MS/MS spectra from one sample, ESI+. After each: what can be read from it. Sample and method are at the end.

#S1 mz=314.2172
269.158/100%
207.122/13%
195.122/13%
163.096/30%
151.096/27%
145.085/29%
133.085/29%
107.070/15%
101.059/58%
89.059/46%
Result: Ion C13H32NO7+, likely [M+NH4]+ of C13H28O7; structure open. RT 113 s.
Fragment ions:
- 89.059 C4H9O2+
- 101.059 C5H9O2+
- 107.070 C4H11O3+
- 133.085 C6H13O3+
- 145.085 C7H13O3+
- 151.096 C6H15O4+
- 163.096 C7H15O4+
- 195.122 C8H19O5+
- 269.158 C11H25O7+ (C2H7N lost)

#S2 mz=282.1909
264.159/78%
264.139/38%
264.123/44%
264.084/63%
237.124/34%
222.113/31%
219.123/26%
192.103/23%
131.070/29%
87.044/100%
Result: The ion is C12H28NO6+. This scan alone may not settle the call. RT 115 s.

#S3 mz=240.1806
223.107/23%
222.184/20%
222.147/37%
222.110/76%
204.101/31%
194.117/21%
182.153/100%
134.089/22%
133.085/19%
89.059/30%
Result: Not annotated. RT 117 s.

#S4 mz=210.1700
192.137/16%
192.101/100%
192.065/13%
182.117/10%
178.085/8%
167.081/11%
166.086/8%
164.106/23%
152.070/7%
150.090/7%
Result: Best ion formula, uncertain: C9H24NO4+. Another ion of the same compound would help confirm this. RT 119 s.

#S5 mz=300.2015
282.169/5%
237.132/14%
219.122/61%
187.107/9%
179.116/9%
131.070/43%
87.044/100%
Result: [M+NH4]+ of C12H26O7; best candidate, uncertain: Hexaethylene glycol, OCCOCCOCCOCCOCCOCCO. RT 122 s.
Fragment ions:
- 87.044 C4H7O2+
- 131.070 C6H11O3+
- 219.122 C10H19O5+ (C2H11NO2 lost)
- 237.132 C10H21O6+ (C2H9NO lost)
Chance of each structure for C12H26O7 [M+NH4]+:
- Hexaethylene glycol, OCCOCCOCCOCCOCCOCCO, p=0.59
- something else, p=0.41

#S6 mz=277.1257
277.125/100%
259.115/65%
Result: Best ion formula, uncertain: C10H22NaO7+. Another ion of the same compound would help confirm this. RT 123 s.
Fragment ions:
- 259.115 C10H20NaO6+ (H2O lost)
- 277.125 C10H22NaO7+ precursor

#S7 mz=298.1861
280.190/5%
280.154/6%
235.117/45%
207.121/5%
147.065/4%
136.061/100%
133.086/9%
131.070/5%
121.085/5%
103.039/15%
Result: The ion is C12H28NO7+. This scan alone may not settle the call. RT 125 s.

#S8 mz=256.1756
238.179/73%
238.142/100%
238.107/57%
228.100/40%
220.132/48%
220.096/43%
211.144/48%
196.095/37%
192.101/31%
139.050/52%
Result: Best ion formula, uncertain: C10H26NO6+. Another ion of the same compound would help confirm this. RT 129 s.

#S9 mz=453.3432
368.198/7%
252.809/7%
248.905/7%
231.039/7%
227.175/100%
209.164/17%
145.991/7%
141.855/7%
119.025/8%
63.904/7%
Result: Best ion formula, uncertain: C24H45N4O4+. RT 136 s.
Fragment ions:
- 209.164 C12H21N2O+
- 227.175 C12H23N2O2+

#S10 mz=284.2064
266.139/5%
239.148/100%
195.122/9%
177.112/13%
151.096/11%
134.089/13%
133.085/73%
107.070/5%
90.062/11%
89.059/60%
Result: [M+NH4]+ of C12H26O6; best candidate, uncertain: 3,6,9,12,15-Pentaoxaheptadecan-1-ol, CCOCCOCCOCCOCCOCCO. Class: Organooxygen compounds. RT 136 s.
Fragment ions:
- 89.059 C4H9O2+
- 107.070 C4H11O3+
- 133.085 C6H13O3+
- 151.096 C6H15O4+
- 195.122 C8H19O5+ (C4H11NO lost)
- 239.148 C10H23O6+ (C2H7N lost)
Chance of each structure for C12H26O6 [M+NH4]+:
- 3,6,9,12,15-Pentaoxaheptadecan-1-ol, CCOCCOCCOCCOCCOCCO, p=0.54
- something else, p=0.46

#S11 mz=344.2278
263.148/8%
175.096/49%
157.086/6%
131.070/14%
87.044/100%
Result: [M+NH4]+ of C14H30O8; best candidate, uncertain: heptaethylene glycol, OCCOCCOCCOCCOCCOCCOCCO. RT 142 s.
Fragment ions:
- 87.044 C4H7O2+
- 131.070 C6H11O3+
- 157.086 C8H13O3+
- 175.096 C8H15O4+
- 263.148 C12H23O6+ (C2H11NO2 lost)
Chance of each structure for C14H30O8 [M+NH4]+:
- heptaethylene glycol, OCCOCCOCCOCCOCCOCCOCCO, p=0.67
- something else, p=0.33

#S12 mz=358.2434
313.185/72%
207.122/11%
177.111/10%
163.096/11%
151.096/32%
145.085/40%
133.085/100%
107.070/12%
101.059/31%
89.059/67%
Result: Ion C15H36NO8+, likely [M+NH4]+ of C15H32O8; structure open. RT 145 s.
Fragment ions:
- 89.059 C4H9O2+
- 101.059 C5H9O2+
- 107.070 C4H11O3+
- 133.085 C6H13O3+
- 145.085 C7H13O3+
- 151.096 C6H15O4+
- 163.096 C7H15O4+
- 177.111 C8H17O4+
- 313.185 C13H29O8+ (C2H7N lost)

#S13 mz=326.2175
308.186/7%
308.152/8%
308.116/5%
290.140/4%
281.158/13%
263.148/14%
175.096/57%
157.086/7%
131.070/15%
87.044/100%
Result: Ion C14H32NO7+, likely [M+NH4]+ of C14H28O7; structure open. RT 147 s.
Fragment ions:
- 87.044 C4H7O2+
- 131.070 C6H11O3+
- 157.086 C8H13O3+
- 175.096 C8H15O4+
- 263.148 C12H23O6+ (C2H9NO lost)
- 281.158 C12H25O7+ (C2H7N lost)
Chance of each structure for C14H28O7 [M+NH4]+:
- CCOCCOCCOCCOCCOCCOC(C)=O, p=0.11
- C=COCCOCCOCCOCCOCCOCCO, p=0.06
- something else, p=0.83

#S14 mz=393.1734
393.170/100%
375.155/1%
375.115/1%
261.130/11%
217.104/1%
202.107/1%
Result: Best ion formula, uncertain: C15H30NaO10+. RT 150 s.
Fragment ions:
- 217.104 C8H18NaO5+
- 261.130 C10H22NaO6+
- 393.170 C15H30NaO10+ precursor

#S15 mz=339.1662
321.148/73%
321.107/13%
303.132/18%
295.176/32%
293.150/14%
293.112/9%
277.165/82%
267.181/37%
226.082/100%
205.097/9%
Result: Neutral losses: CO2 to 295.176. RT 150 s.

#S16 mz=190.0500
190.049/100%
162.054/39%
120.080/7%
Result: [M+H]+ of C10H7NO3; best candidate, uncertain: Kynurenic acid, O=C(O)c1cc(=O)c2ccccc2[nH]1. RT 151 s.
Fragment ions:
- 162.054 C9H8NO2+ (CO lost)
- 190.049 C10H8NO3+ precursor
Chance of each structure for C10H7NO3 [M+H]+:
- Kynurenic acid, O=C(O)c1cc(=O)c2ccccc2[nH]1, p=0.61
- 8-hydroxy-2-quinolinecarboxylic acid, O=C(O)c1ccc2cccc(O)c2n1, p=0.05
- something else, p=0.34

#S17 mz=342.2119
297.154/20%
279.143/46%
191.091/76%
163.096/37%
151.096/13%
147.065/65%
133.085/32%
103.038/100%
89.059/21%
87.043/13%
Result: Ion C14H32NO8+, likely [M+NH4]+ of C14H28O8; structure open. RT 153 s.
Fragment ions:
- 87.043 C4H7O2+
- 89.059 C4H9O2+
- 103.038 C4H7O3+
- 133.085 C6H13O3+
- 147.065 C6H11O4+
- 151.096 C6H15O4+
- 163.096 C7H15O4+
- 279.143 C12H23O7+ (C2H9NO lost)
Chance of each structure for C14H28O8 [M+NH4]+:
- CCOC(=O)COCCOCCOCCOCCOCCO, p=0.07
- CCOC(COCCOCCOCCOCC(=O)O)OCC (in silico), p=0.05
- something else, p=0.88

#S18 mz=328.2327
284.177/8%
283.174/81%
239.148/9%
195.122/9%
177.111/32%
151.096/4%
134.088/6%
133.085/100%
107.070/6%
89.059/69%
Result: Ion C14H34NO7+, likely [M+NH4]+ of C14H30O7; structure open. Class: Organooxygen compounds. RT 154 s.
Fragment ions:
- 89.059 C4H9O2+
- 107.070 C4H11O3+
- 133.085 C6H13O3+
- 151.096 C6H15O4+
- 177.111 C8H17O4+
- 195.122 C8H19O5+
- 239.148 C10H23O6+ (C4H11NO lost)
- 283.174 C12H27O7+ (C2H7N lost)
Chance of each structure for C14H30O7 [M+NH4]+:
- CCOCCOCCOCCOCCOCCOCCO, p=0.61
- something else, p=0.39

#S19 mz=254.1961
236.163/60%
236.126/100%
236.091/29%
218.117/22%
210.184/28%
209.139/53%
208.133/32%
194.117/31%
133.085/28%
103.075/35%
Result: Best ion formula, uncertain: C11H28NO5+. This scan alone may not settle the call. RT 154 s.

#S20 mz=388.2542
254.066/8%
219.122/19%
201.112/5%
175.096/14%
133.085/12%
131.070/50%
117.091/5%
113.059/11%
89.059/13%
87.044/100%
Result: [M+NH4]+ of C16H34O9; a weak lead is Octaethylene glycol, OCCOCCOCCOCCOCCOCCOCCOCCO or something close to it. Class: Organooxygen compounds. RT 162 s.
Fragment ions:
- 87.044 C4H7O2+
- 89.059 C4H9O2+
- 113.059 C6H9O2+
- 117.091 C6H13O2+
- 131.070 C6H11O3+
- 133.085 C6H13O3+
- 175.096 C8H15O4+
- 201.112 C10H17O4+
Chance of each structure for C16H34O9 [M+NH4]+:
- Octaethylene glycol, OCCOCCOCCOCCOCCOCCOCCOCCO, p=0.39
- something else, p=0.61

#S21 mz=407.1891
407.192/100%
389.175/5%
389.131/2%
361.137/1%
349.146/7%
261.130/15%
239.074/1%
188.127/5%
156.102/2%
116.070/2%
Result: Neutral losses: C6H10O4 to 261.130. Small ions: 156.102 C8H14NO2+, 116.070 C5H10NO2+. RT 166 s.

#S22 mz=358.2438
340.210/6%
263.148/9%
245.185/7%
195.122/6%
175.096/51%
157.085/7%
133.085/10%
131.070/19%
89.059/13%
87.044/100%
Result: Best ion formula, uncertain: C15H36NO8+. The call may need more than this one scan. RT 168 s.
Fragment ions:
- 87.044 C4H7O2+
- 89.059 C4H9O2+
- 131.070 C6H11O3+
- 133.085 C6H13O3+
- 157.085 C8H13O3+
- 175.096 C8H15O4+
- 195.122 C8H19O5+
- 263.148 C12H23O6+ (C3H13NO2 lost)
Chance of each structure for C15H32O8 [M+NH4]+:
- COCCOCCOCCOCCOCCOCCOCCO, p=0.24
- something else, p=0.76

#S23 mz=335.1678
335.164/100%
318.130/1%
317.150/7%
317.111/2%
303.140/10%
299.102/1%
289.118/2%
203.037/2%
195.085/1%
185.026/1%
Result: Neutral losses: CH4O to 303.140. RT 171 s.

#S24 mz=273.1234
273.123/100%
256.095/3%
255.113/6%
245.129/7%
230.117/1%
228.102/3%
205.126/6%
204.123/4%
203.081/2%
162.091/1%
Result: Ion C15H17N2O3+, likely [M+H]+ of C15H16N2O3; structure open. RT 173 s.

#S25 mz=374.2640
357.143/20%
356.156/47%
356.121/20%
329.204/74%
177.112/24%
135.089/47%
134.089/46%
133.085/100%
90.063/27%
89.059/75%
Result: Neutral losses: C2H7N to 329.204. Small ions: 133.085 C6H13O3+, 89.059 C4H9O2+. Often a marker: 133.085 (polyethylene glycol unit), 89.059 (polyethylene glycol unit); isomers are possible. RT 178 s.

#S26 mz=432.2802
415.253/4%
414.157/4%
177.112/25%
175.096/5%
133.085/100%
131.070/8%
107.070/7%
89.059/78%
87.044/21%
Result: Likely Nonaethylene glycol, OCCOCCOCCOCCOCCOCCOCCOCCOCCO (C18H38O10, [M+NH4]+). Class: Organooxygen compounds. RT 189 s.
Fragment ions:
- 87.044 C4H7O2+
- 89.059 C4H9O2+
- 107.070 C4H11O3+
- 131.070 C6H11O3+
- 133.085 C6H13O3+
- 175.096 C8H15O4+
- 177.112 C8H17O4+
- 415.253 C18H39O10+ (NH3 lost)
Chance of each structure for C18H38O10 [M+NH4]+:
- Nonaethylene glycol, OCCOCCOCCOCCOCCOCCOCCOCCOCCO, p=0.87
- something else, p=0.13

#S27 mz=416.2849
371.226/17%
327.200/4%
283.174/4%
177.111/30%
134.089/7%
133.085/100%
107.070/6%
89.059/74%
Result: Ion C18H42NO9+, likely [M+NH4]+ of C18H38O9; structure open. Class: Organooxygen compounds. RT 193 s.
Fragment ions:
- 89.059 C4H9O2+
- 107.070 C4H11O3+
- 133.085 C6H13O3+
- 177.111 C8H17O4+
- 283.174 C12H27O7+
- 327.200 C14H31O8+ (C4H11NO lost)
- 371.226 C16H35O9+ (C2H7N lost)
Chance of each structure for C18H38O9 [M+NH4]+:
- 3,6,9,12,15,18,21,24-octaoxahexacosan-1-ol, CCOCCOCCOCCOCCOCCOCCOCCOCCO, p=0.41
- something else, p=0.59

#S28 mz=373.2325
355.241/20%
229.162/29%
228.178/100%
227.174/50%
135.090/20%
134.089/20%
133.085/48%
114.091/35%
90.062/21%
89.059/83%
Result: Neutral losses: C6H10O4 to 227.174. Small ions: 133.085 C6H13O3+, 114.091 C6H12NO+, 89.059 C4H9O2+. Often a marker: 133.085 (polyethylene glycol unit), 89.059 (polyethylene glycol unit); isomers are possible. RT 194 s.

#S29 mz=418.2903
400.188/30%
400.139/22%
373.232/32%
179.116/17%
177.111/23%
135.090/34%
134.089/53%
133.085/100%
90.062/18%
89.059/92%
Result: Small ions: 133.085 C6H13O3+, 89.059 C4H9O2+. Often a marker: 133.085 (polyethylene glycol unit), 89.059 (polyethylene glycol unit); isomers are possible. RT 195 s.

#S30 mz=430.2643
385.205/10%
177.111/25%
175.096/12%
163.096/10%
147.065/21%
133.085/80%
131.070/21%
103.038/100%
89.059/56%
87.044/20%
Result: [M+NH4]+ of C18H36O10; best candidate, uncertain: CCOC(=O)COCCOCCOCCOCCOCCOCCOCCO. Class: Carboxylic acids and derivatives. RT 196 s.
Fragment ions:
- 87.044 C4H7O2+
- 89.059 C4H9O2+
- 103.038 C4H7O3+
- 131.070 C6H11O3+
- 133.085 C6H13O3+
- 147.065 C6H11O4+
- 163.096 C7H15O4+
- 175.096 C8H15O4+
- 177.111 C8H17O4+
- 385.205 C16H33O10+ (C2H7N lost)
Chance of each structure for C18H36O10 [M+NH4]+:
- CCOC(=O)COCCOCCOCCOCCOCCOCCOCCO, p=0.68
- COC(=O)CCOCCOCCOCCOCCOCCOCCOCCO, p=0.05
- something else, p=0.27

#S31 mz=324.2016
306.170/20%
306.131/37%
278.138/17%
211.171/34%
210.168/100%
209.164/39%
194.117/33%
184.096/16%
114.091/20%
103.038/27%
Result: Small ions: 114.091 C6H12NO+, 103.038 C4H7O3+. RT 198 s.

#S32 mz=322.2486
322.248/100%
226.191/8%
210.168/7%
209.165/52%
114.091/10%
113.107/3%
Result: Best ion formula, uncertain: C18H32N3O2+. RT 201 s.
Fragment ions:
- 113.107 C6H13N2+
- 114.091 C6H12NO+
- 209.165 C12H21N2O+
- 226.191 C12H24N3O+ (C6H8O lost)
- 322.248 C18H32N3O2+ precursor

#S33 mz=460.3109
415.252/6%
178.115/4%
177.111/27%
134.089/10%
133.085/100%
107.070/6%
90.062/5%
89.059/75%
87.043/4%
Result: [M+NH4]+ of C20H42O10; best candidate, uncertain: PEG-10EO, CCOCCOCCOCCOCCOCCOCCOCCOCCOCCO. Class: Organooxygen compounds. RT 207 s.
Fragment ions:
- 87.043 C4H7O2+
- 89.059 C4H9O2+
- 107.070 C4H11O3+
- 133.085 C6H13O3+
- 177.111 C8H17O4+
- 415.252 C18H39O10+ (C2H7N lost)
Chance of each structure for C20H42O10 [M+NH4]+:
- PEG-10EO, CCOCCOCCOCCOCCOCCOCCOCCOCCOCCO, p=0.55
- something else, p=0.45

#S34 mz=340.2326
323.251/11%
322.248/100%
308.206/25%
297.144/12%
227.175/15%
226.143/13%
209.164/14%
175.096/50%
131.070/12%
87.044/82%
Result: Best ion formula, uncertain: C15H34NO7+. This scan alone may not settle the call. RT 216 s.
Fragment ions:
- 87.044 C4H7O2+
- 131.070 C6H11O3+
- 175.096 C8H15O4+
- 226.143 C12H20NO3+
- 308.206 C14H30NO6+ (CH4O lost)

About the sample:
Source given for the study: environmental samples
Mass spectrometer: LTQ Orbitrap Elite
Run details: material: seawater or river water; site: Border Field; latitude and longitude as deposited: 32.54 N, 117.13 W; extract: PPL solid-phase extraction; method: LC-MS/MS positive mode, LTQ Orbitrap Elite; setting: surf zone
Project: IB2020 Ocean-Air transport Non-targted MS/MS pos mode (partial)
